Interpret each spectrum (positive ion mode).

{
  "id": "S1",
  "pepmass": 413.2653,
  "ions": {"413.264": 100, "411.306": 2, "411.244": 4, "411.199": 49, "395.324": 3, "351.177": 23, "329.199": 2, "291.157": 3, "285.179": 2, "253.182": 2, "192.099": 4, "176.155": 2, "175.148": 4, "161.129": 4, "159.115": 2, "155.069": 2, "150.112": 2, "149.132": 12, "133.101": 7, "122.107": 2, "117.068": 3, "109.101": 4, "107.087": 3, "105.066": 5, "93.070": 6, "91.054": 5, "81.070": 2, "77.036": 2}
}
Ion formula probably C24H38NaO4+. A better scan would help confirm this. Observed at 215 s.

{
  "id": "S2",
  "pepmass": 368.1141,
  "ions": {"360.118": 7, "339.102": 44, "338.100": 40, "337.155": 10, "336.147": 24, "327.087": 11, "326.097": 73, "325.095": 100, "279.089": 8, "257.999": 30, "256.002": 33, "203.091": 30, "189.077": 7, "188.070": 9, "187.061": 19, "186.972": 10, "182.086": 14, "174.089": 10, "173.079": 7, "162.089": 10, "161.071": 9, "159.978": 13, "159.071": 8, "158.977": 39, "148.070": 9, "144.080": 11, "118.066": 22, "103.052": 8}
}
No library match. Formula: undetermined. Mass differences fit CH2O to 338.100. Small ions: 144.080 C10H10N+. Observed at 216 s.

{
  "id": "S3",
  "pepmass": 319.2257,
  "ions": {"319.227": [100, "C20H31O3+ (precursor)"], "302.221": 8, "301.212": [30, "C20H29O2+ (loss of H2O)"], "274.228": 17, "273.219": [42, "C19H29O+ (loss of CH2O2)"], "255.213": 13, "255.189": 11, "229.159": [9, "C16H21O+ (loss of C4H10O2)"], "217.024": 11, "205.122": [7, "C13H17O2+ (loss of C7H14O)"], "200.158": 9, "196.075": 7, "173.129": 10, "155.098": 9, "149.132": [12, "C11H17+ (loss of C9H14O3)"], "149.096": [10, "C10H13O+ (loss of C10H18O2)"], "137.099": 7, "133.060": 7, "131.087": 14, "127.117": 9, "113.056": 9, "102.066": 9, "99.079": [8, "C6H11O+"], "95.047": [8, "C6H7O+"], "93.071": 9, "91.052": 13, "81.068": [14, "C6H9+"], "81.032": [11, "C5H5O+"]}
}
C20H31O3+; most likely C20H30O3 as [M+H]+. No structure assigned. Observed at 234 s.
Structure candidates for C20H30O3 [M+H]+, most likely first: Isosteviol, CC12CCC3C(CCC4C(C)(C(=O)O)CCCC34C)(CC1=O)C2, p=18%; something else, p=82%

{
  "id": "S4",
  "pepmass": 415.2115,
  "ions": {"413.305": 19, "413.263": 14, "381.295": 8, "373.273": 13, "329.209": [8, "C21H29O3+ (loss of C3H2O3)"], "311.304": 12, "297.242": 9, "283.212": 10, "256.004": 14, "243.181": 9, "233.199": 8, "213.078": 11, "189.162": [8, "C14H21+"], "181.156": [10, "C12H21O+"], "175.147": [16, "C13H19+"], "161.141": 8, "149.126": 10, "135.080": [13, "C9H11O+"], "126.102": 9, "119.086": [100, "C9H11+"], "117.063": 9, "115.078": 9, "111.043": [8, "C6H7O2+"], "109.101": [10, "C8H13+"], "107.084": [24, "C8H11+"], "99.044": [9, "C5H7O2+"], "97.018": 9, "79.051": 13}
}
Ion formula probably C24H31O6+. Observed at 224 s.
Structure candidates, most likely first: Dimethyldibenzylidene sorbitol, Cc1ccc(C2OC3COC(c4ccc(C)c(C)c4)OC3C(C(O)CO)O2)cc1C as [M+H]+, p=14%; Schizandrin, COc1cc2c(c(OC)c1OC)-c1c(cc(OC)c(OC)c1OC)CC(C)(O)C(C)C2 as [M+H-H2O]+, p=6%; CCc1ccc(C2OC3COC(c4ccc(CC)cc4)OC3C(C(O)CO)O2)cc1 as [M+H]+, p=6%; something else, p=74%

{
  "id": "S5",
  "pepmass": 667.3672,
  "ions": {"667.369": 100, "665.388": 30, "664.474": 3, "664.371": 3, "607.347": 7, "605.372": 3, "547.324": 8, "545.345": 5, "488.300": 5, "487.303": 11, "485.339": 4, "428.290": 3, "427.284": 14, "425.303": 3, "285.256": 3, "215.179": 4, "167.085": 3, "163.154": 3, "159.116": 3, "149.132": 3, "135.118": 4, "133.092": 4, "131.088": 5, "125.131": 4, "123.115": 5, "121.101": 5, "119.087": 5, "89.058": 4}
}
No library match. Formula: undetermined. Mass differences fit C2H4O2 to 607.347, C6H12O6 to 487.303. Small ions: 163.154 C6H19N4O+, 159.116 C12H15+, 149.132 C11H17+, 125.131 C9H17+, 121.101 C9H13+. Observed at 290 s.

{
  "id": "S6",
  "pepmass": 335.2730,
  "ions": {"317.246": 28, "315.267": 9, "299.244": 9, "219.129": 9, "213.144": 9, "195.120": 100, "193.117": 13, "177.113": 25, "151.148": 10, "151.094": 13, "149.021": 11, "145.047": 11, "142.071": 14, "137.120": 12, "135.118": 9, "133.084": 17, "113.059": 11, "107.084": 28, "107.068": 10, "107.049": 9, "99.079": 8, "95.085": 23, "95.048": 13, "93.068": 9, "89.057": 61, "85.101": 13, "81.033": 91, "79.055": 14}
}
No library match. Formula: undetermined. Small ions: 151.148 C11H19+, 107.068 C4H11O3+, 107.049 C7H7O+, 95.085 C7H11+, 85.101 C6H13+, 79.055 C6H7+. Observed at 248 s.

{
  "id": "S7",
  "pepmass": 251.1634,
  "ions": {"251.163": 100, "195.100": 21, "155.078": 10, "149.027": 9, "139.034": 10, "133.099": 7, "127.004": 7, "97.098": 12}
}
C15H23O3+; most likely C15H22O3 as [M+H]+. No structure assigned. Observed at 244 s.

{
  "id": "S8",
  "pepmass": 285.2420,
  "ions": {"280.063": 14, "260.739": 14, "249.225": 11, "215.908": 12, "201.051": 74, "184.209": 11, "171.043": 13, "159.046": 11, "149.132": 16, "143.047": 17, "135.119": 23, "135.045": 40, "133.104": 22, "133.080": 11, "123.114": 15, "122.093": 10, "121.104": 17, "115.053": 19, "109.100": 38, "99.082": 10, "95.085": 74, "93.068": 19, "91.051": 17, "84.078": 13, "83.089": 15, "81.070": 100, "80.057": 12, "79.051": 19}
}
The ion is C17H33O3+. A better scan would help confirm this. Some main peaks are unassigned, so the spectrum may be mixed. Observed at 226 s.

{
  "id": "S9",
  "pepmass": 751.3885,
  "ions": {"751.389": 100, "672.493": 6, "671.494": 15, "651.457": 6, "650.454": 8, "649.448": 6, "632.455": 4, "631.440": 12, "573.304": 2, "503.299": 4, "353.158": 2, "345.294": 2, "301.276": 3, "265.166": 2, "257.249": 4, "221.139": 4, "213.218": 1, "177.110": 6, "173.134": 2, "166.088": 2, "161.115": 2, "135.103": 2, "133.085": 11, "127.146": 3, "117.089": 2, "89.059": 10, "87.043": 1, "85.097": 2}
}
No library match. Formula: undetermined. Small ions: 127.146 C9H19+, 89.059 C4H9O2+, 87.043 C4H7O2+. Commonly read as 89.059 (polyethylene glycol unit), though other structures fit. Observed at 229 s.

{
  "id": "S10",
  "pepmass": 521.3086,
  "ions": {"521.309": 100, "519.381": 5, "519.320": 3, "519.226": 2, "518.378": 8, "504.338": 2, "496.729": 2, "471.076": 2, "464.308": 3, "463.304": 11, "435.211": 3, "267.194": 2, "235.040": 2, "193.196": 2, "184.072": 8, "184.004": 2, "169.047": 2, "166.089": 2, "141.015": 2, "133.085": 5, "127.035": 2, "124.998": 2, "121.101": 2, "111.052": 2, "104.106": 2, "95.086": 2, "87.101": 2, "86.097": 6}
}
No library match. Formula: undetermined. Small ions: 121.101 C9H13+, 104.106 C5H14NO+, 86.097 C5H12N+. Commonly read as 104.106 (choline), though other structures fit. Observed at 284 s.

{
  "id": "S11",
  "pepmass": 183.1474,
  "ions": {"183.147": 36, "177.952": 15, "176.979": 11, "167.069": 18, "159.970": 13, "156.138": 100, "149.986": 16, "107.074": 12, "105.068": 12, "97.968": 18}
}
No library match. Candidate ion formulas, none certain: C10H19N2O+, score 0.18. Small ions: 156.138 C9H18NO+. Observed at 280 s.

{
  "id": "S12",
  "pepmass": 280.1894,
  "ions": {"280.188": [100, "C16H26NO3+ (precursor)"], "251.068": 5, "250.156": 4, "242.274": 6, "225.132": 13, "224.125": [54, "C12H18NO3+ (loss of C4H8)"], "223.070": 5, "206.115": [5, "C12H16NO2+ (loss of C4H10O)"], "195.087": 14, "194.084": 7, "182.116": [8, "C10H16NO2+ (loss of C6H10O)"], "179.079": 5, "177.126": [4, "C12H17O+ (loss of C4H9NO2)"], "175.137": 4, "174.898": 4, "172.949": 4, "160.120": 5, "159.119": 9, "150.090": [23, "C9H12NO+ (loss of C7H14O2)"], "137.132": [10, "C10H17+ (loss of C6H9NO3)"], "123.114": 6, "118.901": 4, "117.073": 4, "109.104": 8, "95.083": 13, "83.083": 4, "81.070": [10, "C6H9+ (loss of C10H17NO3)"], "79.055": [9, "C6H7+"]}
}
C16H26NO3+; most likely C16H25NO3 as [M+H]+. No structure assigned. Observed at 266 s.
Structure candidates for C16H25NO3 [M+H]+, most likely first: Axomadol, COc1cccc(C2(O)CC(O)CCC2CN(C)C)c1, p=23%; something else, p=77%

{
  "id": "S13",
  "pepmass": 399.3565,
  "ions": {"399.360": [3, "C23H47N2O3+ (precursor)"], "397.191": 1, "380.317": 1, "298.301": 1, "297.298": 18, "296.293": [100, "C19H38NO+ (loss of C4H9NO2)"], "161.135": 1, "95.086": 1, "81.069": 2}
}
[M+H]+ of C23H46N2O3; probably pendecamaine, CCCCCCCCCCCCCCCC(=O)NCCC[N+](C)(C)CC(=O)[O-] or a near isomer. Likely class: Carboxylic acids and derivatives. Observed at 276 s.
Structure candidates for C23H46N2O3 [M+H]+, most likely first: pendecamaine, CCCCCCCCCCCCCCCC(=O)NCCC[N+](C)(C)CC(=O)[O-], p=80%; something else, p=20%

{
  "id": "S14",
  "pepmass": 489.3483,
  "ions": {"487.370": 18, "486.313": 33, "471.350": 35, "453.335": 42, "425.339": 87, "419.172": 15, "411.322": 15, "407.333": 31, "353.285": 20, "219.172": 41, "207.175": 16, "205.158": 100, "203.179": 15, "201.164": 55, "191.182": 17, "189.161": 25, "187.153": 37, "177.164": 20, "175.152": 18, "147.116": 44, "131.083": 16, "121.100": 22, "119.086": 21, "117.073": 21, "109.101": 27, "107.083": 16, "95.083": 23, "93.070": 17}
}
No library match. Formula: undetermined. Small ions: 147.116 C11H15+, 109.101 C8H13+, 93.070 C7H9+. Observed at 242 s.

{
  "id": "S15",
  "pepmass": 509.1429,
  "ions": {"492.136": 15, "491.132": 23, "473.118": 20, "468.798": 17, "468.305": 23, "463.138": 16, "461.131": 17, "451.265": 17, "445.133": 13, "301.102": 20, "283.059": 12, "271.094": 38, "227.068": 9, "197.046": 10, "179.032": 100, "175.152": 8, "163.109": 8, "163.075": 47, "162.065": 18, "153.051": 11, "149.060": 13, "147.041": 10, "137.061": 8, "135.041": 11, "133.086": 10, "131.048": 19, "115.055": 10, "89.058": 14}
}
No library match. Candidate ion formulas, none certain: C28H21N4O6+, score 0.15. Mass differences fit H2O to 491.132, 2 H2O to 473.118, CH2O2 to 463.138. Small ions: 89.058 C4H9O2+. Observed at 233 s.

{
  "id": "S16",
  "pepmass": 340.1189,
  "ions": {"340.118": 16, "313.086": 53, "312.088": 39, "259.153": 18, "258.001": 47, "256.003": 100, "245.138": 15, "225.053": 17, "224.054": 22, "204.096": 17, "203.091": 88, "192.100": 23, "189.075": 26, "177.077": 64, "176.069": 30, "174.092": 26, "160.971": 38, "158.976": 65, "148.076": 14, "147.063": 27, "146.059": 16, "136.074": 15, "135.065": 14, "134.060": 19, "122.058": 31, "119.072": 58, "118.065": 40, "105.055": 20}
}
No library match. Formula: undetermined. Mass differences fit C2H4 to 312.088. Small ions: 118.065 C8H8N+. Observed at 232 s.

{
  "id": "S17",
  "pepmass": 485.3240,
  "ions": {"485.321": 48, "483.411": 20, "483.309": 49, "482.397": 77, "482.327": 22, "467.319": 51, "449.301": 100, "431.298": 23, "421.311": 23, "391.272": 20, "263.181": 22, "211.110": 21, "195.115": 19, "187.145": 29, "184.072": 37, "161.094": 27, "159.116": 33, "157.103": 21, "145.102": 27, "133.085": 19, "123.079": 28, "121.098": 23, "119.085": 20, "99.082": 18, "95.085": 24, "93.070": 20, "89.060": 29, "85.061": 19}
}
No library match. Formula: undetermined. Mass differences fit 2 H2O to 449.301. Small ions: 159.116 C12H15+, 119.085 C9H11+, 95.085 C7H11+, 93.070 C7H9+, 89.060 C4H9O2+. Commonly read as 89.060 (polyethylene glycol unit), though other structures fit. Observed at 251 s.

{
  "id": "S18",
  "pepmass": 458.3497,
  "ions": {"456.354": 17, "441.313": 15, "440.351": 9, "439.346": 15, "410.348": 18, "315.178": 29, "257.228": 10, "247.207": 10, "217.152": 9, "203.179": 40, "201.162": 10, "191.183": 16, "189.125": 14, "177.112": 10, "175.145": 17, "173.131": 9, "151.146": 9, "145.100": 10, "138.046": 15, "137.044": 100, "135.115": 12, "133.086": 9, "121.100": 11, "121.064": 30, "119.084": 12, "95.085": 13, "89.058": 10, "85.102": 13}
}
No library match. Formula: undetermined. Small ions: 145.100 C11H13+, 95.085 C7H11+, 89.058 C4H9O2+, 85.102 C6H13+. Observed at 285 s.

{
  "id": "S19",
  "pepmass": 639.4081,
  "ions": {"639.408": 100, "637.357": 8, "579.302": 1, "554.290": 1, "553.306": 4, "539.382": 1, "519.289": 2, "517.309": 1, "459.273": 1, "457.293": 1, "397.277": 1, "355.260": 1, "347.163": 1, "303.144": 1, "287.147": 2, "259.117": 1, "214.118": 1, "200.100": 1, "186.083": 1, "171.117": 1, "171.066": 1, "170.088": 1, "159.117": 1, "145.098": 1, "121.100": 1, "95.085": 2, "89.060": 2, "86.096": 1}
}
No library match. Formula: undetermined. Small ions: 159.117 C12H15+, 95.085 C7H11+, 89.060 C4H9O2+, 86.096 C5H12N+. Commonly read as 89.060 (polyethylene glycol unit), though other structures fit. Observed at 273 s.

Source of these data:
Organism or sample type: Homo sapiens
Instrument: maXis
Method: maXis QTOF LC-MS
Dataset: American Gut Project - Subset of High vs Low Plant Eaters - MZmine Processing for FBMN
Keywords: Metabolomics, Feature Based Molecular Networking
